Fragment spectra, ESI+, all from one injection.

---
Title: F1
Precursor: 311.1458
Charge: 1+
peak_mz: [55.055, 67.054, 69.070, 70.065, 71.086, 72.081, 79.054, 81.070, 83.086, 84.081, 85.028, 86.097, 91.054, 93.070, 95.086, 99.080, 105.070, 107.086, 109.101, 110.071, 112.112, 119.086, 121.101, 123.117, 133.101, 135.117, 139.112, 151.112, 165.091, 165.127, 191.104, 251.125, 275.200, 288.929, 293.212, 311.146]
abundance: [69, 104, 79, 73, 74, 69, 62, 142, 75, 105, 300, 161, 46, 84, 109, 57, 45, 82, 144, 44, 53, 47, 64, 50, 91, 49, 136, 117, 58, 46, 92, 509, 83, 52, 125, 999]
Losses from the precursor: C2H4O2 to 251.125. By mass alone: 151.112 C10H15O+, 139.112 C9H15O+, 135.117 C10H15+, 133.101 C10H13+, 123.117 C9H15+, 121.101 C9H13+, 119.086 C9H11+, 112.112 C7H14N+, 109.101 C8H13+, 107.086 C8H11+, 105.070 C8H9+, 99.080 C6H11O+, 95.086 C7H11+, 93.070 C7H9+, 91.054 C7H7+, 86.097 C5H12N+, 85.028 C4H5O2+, 84.081 C5H10N+, 83.086 C6H11+, 81.070 C6H9+, 79.054 C6H7+, 72.081 C4H10N+, 71.086 C5H11+, 70.065 C4H8N+, 69.070 C5H9+, 67.054 C5H7+, 55.055 C4H7+. Elutes at 4.4 min.

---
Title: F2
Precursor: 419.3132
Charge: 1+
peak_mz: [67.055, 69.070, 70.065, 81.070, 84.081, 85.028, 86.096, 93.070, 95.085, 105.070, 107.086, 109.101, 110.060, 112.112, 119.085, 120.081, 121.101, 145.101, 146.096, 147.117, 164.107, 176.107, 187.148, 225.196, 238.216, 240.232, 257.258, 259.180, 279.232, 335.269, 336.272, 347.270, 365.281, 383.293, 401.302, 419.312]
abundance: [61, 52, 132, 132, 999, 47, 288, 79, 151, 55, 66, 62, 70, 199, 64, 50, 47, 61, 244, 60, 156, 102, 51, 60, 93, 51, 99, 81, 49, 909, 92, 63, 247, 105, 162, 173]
Losses from the precursor: 2 H2O to 383.293, 3 H2O to 365.281. By mass alone: 164.107 C10H14NO+, 147.117 C11H15+, 146.096 C10H12N+, 145.101 C11H13+, 120.081 C8H10N+, 119.085 C9H11+, 112.112 C7H14N+, 110.060 C6H8NO+, 109.101 C8H13+, 107.086 C8H11+, 105.070 C8H9+, 95.085 C7H11+, 93.070 C7H9+, 86.096 C5H12N+, 84.081 C5H10N+, 81.070 C6H9+, 70.065 C4H8N+, 69.070 C5H9+, 67.055 C5H7+. Elutes at 4.4 min.

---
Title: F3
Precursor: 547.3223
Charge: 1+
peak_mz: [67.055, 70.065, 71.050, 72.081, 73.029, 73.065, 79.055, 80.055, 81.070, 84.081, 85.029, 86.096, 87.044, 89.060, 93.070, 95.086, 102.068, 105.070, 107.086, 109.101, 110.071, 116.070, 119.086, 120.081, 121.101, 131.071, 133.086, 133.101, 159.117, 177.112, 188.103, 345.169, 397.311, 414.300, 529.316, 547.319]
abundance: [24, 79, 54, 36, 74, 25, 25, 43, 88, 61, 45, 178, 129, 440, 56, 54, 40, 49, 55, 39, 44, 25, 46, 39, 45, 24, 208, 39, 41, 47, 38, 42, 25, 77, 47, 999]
Formula candidates: C26H47N2O10+ 0.45. By mass alone: 159.117 C12H15+, 133.101 C10H13+, 133.086 C6H13O3+, 131.071 C6H11O3+, 121.101 C9H13+, 120.081 C8H10N+, 119.086 C9H11+, 116.070 C5H10NO2+, 109.101 C8H13+, 107.086 C8H11+, 105.070 C8H9+, 95.086 C7H11+, 93.070 C7H9+, 89.060 C4H9O2+, 87.044 C4H7O2+, 86.096 C5H12N+, 85.029 C4H5O2+, 84.081 C5H10N+, 81.070 C6H9+, 79.055 C6H7+, 73.065 C4H9O+, 73.029 C3H5O2+, 72.081 C4H10N+, 71.050 C4H7O+, 70.065 C4H8N+, 67.055 C5H7+. Elutes at 4.4 min.

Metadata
Species: Homo sapiens
Instrument: Q Exactive
Study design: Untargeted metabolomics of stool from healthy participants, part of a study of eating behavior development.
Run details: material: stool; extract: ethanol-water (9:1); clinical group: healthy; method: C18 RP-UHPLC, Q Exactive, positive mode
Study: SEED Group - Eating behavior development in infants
